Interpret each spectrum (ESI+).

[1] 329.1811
70.0654	28	C4H8N+
72.0810	49	C4H10N+
86.0965	17	C5H12N+
89.0597	18	C4H9O2+
103.0390	24	C4H7O3+
116.0706	62	C5H10NO2+
127.0865	16	C6H11N2O+
133.0857	11
141.1021	19	C7H13N2O+ (C7H12N2O4 lost)
169.0971	23	C8H13N2O2+ (C6H12N2O3 lost)
186.1237	100	C8H16N3O2+ (C6H9NO3 lost)
214.1187	22	C9H16N3O3+ (C5H9NO2 lost)
266.0920	18
310.1283	13
Call: Tentatively Asn-Val-Pro, CC(C)C(NC(=O)C(N)CC(N)=O)C(=O)N1CCCC1C(=O)O or a related isomer (C14H24N4O5, [M+H]+). Likely class: Carboxylic acids and derivatives. Confidence 0.51. It comes off at 0.6 min.
Candidates for C14H24N4O5 [M+H]+, with the chance of each: Asn-Val-Pro, CC(C)C(NC(=O)C(N)CC(N)=O)C(=O)N1CCCC1C(=O)O, p=0.41 | other, p=0.59

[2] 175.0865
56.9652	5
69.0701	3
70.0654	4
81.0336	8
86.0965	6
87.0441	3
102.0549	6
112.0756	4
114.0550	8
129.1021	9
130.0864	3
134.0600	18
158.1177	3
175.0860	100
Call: Tentative composition C10H11N2O+. It comes off at 0.7 min.

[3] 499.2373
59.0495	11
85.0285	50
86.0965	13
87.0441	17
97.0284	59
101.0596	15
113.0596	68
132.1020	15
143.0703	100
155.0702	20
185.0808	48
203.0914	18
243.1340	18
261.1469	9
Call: Small ions: 155.0702 C8H11O3+, 143.0703 C7H11O3+, 132.1020 C6H14NO2+, 97.0284 C5H5O2+, 87.0441 C4H7O2+, 86.0965 C5H12N+, 85.0285 C4H5O2+, 59.0495 C3H7O+. It comes off at 0.7 min.

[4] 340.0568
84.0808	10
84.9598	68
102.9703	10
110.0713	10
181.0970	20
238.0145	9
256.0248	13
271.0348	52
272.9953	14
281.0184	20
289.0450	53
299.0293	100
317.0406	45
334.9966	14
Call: Candidate ion formulas, none certain: C11H15N3NaO6S+ (77% of fragment height). Small ions: 84.0808 C5H10N+. It comes off at 0.8 min.

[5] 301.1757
70.0654	20	C4H8N+
72.0811	34	C4H10N+
84.0809	29	C5H10N+
86.0965	74	C5H12N+
89.0597	100	C4H9O2+
102.0913	52	C5H12NO+ (C9H13NO4 lost)
116.0706	51	C5H10NO2+ (C9H15NO3 lost)
133.0859	61
142.0864	22	C7H12NO2+ (C7H13NO3 lost)
185.1650	31	C10H21N2O+ (C4H4O4 lost)
239.1490	55
254.1175	36
283.1649	32	C14H23N2O4+ (H2O lost)
301.1752	48	C14H25N2O5+ precursor
Call: Likely formula C14H24N2O5 ([M+H]+, ion C14H25N2O5+). Likely class: Carboxylic acids and derivatives. A better scan would help confirm this. Confidence 0.81. It comes off at 0.9 min.

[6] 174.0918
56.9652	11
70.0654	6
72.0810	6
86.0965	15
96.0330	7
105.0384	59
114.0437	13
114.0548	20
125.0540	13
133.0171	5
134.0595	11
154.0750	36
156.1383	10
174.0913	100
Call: Tentative composition C11H12NO+. A better scan would help confirm this. Much of the strong signal is not assigned to this ion. It comes off at 0.6 min.

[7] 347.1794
72.0810	60	C4H10N+
84.0808	17	C5H10N+
86.0965	100	C5H12N+
116.0706	15	C5H10NO2+
126.0913	20	C7H12NO+
150.0913	15	C9H12NO+ (C6H15NO6 lost)
171.0764	14	C7H11N2O3+ (C8H16O4 lost)
185.1648	50	C10H21N2O+ (C5H6O6 lost)
186.1125	47	C9H16NO3+ (C6H11NO4 lost)
189.0869	19	C7H13N2O4+ (C8H14O3 lost)
213.1598	19	C11H21N2O2+ (C4H6O5 lost)
217.0818	14	C8H13N2O5+ (C7H14O2 lost)
293.1488	25	C15H21N2O4+ (3 H2O lost)
311.1595	18	C15H23N2O5+ (2 H2O lost)
Call: Tentative composition C15H27N2O7+. A better scan would help confirm this. Confidence 0.54. It comes off at 0.6 min.

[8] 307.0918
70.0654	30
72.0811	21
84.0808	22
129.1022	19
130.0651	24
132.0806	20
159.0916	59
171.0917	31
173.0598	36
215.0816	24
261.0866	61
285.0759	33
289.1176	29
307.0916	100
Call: Candidate ion formulas, none certain: C14H15N2O6+ (69% of fragment height). Top candidate: [M+H]+ of C14H14N2O6. Assuming C14H15N2O6+: assigned ions: 261.0866 C13H13N2O4+, 215.0816 C12H11N2O2+, 173.0598 C11H9O2+, 171.0917 C11H11N2+, 159.0916 C10H11N2+, 132.0806 C9H10N+, 130.0651 C9H8N+, 84.0808 C5H10N+, 72.0811 C4H10N+, 70.0654 C4H8N+. Precursor loses CH2O2 to 261.0866. It comes off at 0.8 min.

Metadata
Organism or sample type: Homo sapiens
Acquired on: Q Exactive
Study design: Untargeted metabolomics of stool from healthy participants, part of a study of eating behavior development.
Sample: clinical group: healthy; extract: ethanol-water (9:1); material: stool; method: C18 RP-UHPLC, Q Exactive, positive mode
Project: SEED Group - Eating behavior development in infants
